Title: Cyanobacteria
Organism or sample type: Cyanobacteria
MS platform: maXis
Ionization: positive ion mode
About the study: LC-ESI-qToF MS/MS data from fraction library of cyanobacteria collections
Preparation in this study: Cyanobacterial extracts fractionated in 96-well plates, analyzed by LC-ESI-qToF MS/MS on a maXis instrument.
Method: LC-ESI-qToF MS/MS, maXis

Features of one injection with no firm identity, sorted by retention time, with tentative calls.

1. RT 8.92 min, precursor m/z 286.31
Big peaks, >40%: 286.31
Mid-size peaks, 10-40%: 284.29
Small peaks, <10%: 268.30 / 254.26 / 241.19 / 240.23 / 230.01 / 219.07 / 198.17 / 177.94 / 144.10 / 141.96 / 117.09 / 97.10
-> Composition C18H40NO+; not identified further. A better scan would help confirm this.

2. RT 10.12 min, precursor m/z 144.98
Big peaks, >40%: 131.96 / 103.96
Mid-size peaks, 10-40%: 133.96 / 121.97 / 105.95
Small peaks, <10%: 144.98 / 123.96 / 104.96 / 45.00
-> Likely inorganic or metal-containing ion.

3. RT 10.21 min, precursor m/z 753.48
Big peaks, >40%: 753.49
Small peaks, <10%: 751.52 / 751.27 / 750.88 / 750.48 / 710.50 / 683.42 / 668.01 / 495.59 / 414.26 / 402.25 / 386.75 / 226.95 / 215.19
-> Ion formula probably C40H75KO8P+. Another ion of the same compound would help confirm this.
